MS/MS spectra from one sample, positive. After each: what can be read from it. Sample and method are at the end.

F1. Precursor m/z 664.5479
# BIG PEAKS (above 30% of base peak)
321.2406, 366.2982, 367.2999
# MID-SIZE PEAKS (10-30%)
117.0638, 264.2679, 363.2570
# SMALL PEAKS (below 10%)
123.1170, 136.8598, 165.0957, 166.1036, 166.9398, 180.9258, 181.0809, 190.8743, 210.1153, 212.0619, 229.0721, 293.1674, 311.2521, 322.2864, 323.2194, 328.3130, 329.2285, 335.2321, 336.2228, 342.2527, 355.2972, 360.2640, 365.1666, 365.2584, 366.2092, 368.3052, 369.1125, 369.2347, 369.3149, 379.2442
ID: Ion formula probably C40H74NO6+. This scan alone may not settle the call. RT 467 s.
Peaks: 123.1170 = C9H15+ | 264.2679 = C18H34N+ | 321.2406 = C20H33O3+ | 323.2194 = C19H31O4+ | 355.2972 = C25H39O+ | 363.2570 = C25H33NO+• | 366.2982 = C22H40NO3+

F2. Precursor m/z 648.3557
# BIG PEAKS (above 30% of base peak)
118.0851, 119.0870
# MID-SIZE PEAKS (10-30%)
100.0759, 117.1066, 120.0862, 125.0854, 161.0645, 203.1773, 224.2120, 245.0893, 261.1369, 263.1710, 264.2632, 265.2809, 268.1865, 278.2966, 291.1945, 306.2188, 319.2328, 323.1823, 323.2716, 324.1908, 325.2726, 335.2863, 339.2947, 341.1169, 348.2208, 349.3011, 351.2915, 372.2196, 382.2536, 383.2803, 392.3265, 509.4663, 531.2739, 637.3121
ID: Fragments with one fitting formula: 118.0851 C5H12NO2+, 100.0759 C5H10NO+. No formula scored well. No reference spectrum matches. RT 523 s.

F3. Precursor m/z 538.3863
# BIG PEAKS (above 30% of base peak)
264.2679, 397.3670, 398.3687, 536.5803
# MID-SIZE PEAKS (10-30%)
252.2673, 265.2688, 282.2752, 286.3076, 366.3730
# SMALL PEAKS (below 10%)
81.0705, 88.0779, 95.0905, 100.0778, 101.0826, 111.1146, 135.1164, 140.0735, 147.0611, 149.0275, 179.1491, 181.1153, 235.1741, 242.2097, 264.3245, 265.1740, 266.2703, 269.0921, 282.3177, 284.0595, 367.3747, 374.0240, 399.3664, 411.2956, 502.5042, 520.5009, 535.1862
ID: Ion formula probably C27H57NO7P+. Class: Glycerophospholipids. RT 530 s.
Peaks: 81.0705 = C6H9+ | 135.1164 = C10H15+ | 242.2097 = C14H28NO2+ | 252.2673 = C17H34N+ | 264.2679 = C18H34N+ | 269.0921 = C13H18O4P+ | 366.3730 = C24H48NO+ loss of C3H9O6P | 397.3670 = C25H49O3+ loss of C2H8NO4P

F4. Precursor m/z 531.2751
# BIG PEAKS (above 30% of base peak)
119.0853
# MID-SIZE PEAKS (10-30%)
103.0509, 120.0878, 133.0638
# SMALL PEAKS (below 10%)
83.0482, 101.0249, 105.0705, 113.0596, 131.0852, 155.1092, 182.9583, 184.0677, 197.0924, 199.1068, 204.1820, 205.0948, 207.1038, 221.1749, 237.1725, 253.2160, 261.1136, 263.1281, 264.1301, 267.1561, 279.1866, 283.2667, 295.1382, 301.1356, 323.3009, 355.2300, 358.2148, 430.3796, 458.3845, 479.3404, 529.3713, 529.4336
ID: Fragments with one fitting formula: 131.0852 C10H11+, 119.0853 C9H11+, 105.0705 C8H9+. No formula scored well. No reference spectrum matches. RT 523 s.

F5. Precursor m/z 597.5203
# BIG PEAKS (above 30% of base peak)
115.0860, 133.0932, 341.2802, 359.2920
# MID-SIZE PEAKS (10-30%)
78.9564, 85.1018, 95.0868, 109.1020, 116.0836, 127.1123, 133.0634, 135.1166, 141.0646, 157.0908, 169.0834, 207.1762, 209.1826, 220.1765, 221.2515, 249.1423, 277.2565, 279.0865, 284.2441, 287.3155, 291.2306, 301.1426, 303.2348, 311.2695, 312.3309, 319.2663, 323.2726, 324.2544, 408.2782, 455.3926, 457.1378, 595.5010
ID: Ion formula probably C35H69N2O5+. RT 515 s.

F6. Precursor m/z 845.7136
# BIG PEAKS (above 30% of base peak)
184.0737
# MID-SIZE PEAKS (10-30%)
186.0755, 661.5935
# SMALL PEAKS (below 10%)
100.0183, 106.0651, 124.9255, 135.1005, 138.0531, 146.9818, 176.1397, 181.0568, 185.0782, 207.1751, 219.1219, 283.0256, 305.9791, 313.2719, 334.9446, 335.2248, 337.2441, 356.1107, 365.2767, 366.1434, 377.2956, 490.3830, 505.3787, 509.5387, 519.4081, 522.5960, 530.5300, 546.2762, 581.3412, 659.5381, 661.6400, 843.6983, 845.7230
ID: Ion formula probably C48H98N2O7P+. This scan alone may not settle the call. RT 489 s.
Peaks: 106.0651 = C7H8N+ | 135.1005 = C6H15O3+ | 207.1751 = C14H23O+ | 313.2719 = C19H37O3+ | 505.3787 = C26H54N2O5P+ | 509.5387 = C33H69N2O+ | 522.5960 = C36H76N+ | 530.5300 = C36H68NO+ | 659.5381 = C38H76O6P+ loss of C10H22N2O

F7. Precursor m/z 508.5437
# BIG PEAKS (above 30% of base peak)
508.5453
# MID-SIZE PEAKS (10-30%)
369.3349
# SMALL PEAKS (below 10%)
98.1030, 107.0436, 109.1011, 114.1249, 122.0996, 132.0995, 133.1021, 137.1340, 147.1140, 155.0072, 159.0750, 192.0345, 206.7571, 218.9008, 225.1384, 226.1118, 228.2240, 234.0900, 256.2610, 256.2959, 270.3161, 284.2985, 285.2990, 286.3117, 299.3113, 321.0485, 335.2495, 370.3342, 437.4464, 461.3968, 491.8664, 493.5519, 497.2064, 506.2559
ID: Ion formula probably C34H70NO+. This scan alone may not settle the call. RT 492 s.

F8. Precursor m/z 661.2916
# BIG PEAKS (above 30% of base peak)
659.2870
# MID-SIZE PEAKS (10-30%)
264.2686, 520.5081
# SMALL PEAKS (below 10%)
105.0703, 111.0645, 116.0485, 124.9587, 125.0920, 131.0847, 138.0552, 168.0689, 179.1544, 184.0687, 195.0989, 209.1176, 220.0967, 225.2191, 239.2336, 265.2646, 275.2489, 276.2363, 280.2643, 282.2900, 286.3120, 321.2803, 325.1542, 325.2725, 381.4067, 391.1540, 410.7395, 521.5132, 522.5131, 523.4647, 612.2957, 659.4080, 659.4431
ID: Fragments with one fitting formula: 138.0552 C7H8NO2+, 131.0847 C10H11+, 105.0703 C8H9+. No formula scored well. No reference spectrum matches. RT 528 s.

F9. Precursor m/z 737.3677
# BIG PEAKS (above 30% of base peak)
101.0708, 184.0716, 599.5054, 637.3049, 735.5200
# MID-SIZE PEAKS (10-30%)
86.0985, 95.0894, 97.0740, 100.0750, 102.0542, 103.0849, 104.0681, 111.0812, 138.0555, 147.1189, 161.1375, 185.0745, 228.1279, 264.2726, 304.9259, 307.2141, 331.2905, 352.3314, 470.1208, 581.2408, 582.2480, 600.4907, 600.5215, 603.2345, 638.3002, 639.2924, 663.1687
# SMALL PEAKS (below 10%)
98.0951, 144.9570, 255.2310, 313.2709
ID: Fragments with one fitting formula: 138.0555 C7H8NO2+, 111.0812 C7H11O+, 102.0542 C4H8NO2+, 101.0708 C4H9N2O+. No formula scored well. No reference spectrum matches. RT 527 s.

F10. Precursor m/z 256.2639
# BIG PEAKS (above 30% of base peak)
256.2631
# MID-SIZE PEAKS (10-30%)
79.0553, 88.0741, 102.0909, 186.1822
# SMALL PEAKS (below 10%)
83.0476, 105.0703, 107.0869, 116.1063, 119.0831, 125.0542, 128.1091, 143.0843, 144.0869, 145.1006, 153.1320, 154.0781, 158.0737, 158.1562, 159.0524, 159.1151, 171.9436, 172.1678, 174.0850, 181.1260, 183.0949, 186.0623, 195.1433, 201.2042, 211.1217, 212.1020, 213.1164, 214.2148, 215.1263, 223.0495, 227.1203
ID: Ion formula probably C16H34NO+. RT 502 s.

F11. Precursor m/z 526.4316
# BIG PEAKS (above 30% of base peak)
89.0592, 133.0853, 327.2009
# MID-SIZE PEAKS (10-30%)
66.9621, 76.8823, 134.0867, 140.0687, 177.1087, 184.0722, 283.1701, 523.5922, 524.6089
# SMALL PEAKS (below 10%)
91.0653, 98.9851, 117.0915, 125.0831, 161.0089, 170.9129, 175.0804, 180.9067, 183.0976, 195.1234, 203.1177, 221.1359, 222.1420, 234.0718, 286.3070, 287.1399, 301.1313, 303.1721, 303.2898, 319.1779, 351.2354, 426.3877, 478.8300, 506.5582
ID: Ion formula probably C27H60NO8+. This spectrum alone may not be enough to confirm it. RT 480 s.
Peaks: 117.0915 = C6H13O2+ | 195.1234 = C8H19O5+ | 303.2898 = C18H39O3+ | 327.2009 = C14H31O8+ loss of C13H29N
Chance of each structure for C27H56O8 [M+NH4]+: CCCCCCCCCCCCCOCCOCCOCCOCCOCCOCCOCCO, p=0.11 | CC(C)CCCCCCCCCCOCCOCCOCCOCCOCCOCCOCCO, p=0.09 | not listed, p=0.80

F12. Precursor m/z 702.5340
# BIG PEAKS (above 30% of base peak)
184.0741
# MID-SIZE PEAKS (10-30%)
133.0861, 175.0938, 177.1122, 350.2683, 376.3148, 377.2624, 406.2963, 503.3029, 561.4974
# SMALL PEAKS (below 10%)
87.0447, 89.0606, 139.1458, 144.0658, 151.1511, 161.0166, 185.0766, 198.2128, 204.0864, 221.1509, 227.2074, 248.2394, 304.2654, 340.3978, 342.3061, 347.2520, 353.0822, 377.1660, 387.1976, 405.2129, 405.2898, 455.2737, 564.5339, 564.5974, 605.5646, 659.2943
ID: Fragments with one fitting formula: 144.0658 C6H10NO3+, 133.0861 C6H13O3+, 89.0606 C4H9O2+, 87.0447 C4H7O2+. No formula scored well. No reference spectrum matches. RT 472 s.

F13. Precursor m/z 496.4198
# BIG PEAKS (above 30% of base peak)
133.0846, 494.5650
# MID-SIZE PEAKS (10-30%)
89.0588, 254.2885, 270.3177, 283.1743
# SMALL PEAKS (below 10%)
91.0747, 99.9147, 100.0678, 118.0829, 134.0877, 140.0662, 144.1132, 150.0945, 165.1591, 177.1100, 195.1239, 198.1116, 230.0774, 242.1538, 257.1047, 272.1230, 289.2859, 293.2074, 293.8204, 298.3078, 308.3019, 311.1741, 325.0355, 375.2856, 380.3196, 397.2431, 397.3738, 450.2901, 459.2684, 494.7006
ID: Ion formula probably C26H58NO7+. RT 509 s.

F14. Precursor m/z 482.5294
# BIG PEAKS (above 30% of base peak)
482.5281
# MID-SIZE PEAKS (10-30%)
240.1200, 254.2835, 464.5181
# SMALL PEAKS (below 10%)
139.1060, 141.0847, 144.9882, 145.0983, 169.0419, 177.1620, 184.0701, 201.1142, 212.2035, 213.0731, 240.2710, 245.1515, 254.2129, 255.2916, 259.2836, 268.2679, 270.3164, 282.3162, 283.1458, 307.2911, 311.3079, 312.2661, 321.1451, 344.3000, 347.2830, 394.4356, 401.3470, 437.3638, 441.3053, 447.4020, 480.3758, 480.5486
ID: The ion is C32H68NO+. This scan alone may not settle the call. RT 512 s.

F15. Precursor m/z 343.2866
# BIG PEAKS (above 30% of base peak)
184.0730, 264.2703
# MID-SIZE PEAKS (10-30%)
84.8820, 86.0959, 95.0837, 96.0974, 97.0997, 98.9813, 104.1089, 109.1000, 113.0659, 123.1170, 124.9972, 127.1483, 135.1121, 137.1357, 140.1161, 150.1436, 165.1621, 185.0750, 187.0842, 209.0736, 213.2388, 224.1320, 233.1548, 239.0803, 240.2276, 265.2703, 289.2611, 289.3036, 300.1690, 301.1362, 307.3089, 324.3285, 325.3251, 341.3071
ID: Precursor loses HCl to 307.3089. Fragments with one fitting formula: 135.1121 C5H15N2O2+, 127.1483 C9H19+, 123.1170 C9H15+, 86.0959 C5H12N+. No formula scored well. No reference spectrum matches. RT 533 s.

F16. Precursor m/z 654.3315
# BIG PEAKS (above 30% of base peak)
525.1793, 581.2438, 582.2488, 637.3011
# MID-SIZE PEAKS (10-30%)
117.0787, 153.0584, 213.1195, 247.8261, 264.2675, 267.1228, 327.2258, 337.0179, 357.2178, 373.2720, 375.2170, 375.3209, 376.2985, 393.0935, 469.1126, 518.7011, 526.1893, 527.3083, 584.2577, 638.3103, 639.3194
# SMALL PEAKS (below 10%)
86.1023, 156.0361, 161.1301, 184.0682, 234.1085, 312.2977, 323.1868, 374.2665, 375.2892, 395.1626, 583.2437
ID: Ion formula probably C33H54NO8P2+. This spectrum alone may not be enough to confirm it. RT 512 s.
Peaks: 264.2675 = C18H34N+ | 267.1228 = C14H19O5+ | 323.1868 = C18H27O5+ | 357.2178 = C19H34O4P+ | 373.2720 = C24H37O3+ | 375.2170 = C22H31O5+ | 375.2892 = C24H39O3+ | 525.1793 = C25H35O8P2+ loss of C8H19N | 526.1893 = C25H36O8P2+• | 581.2438 = C29H43O8P2+ loss of C4H11N | 582.2488 = C29H44O8P2+• | 637.3011 = C33H51O8P2+ loss of NH3 | 638.3103 = C33H52O8P2+•
Chance of each structure for C33H50O8P2 [M+NH4]+: CC(C)(C)c1ccc(OP2(=O)OCC3(CO2)COP(=O)(Oc2ccc(C(C)(C)C)cc2C(C)(C)C)OC3)c(C(C)(C)C)c1, p=0.30 | not listed, p=0.70

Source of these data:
Species named by the depositors: Pseudomonas aeruginosa group
Acquired on: maXis
Material: sputum culture in artificial CF medium
Health: cystic fibrosis
Setting: pH 6
Dataset: WinCF pH Experiments
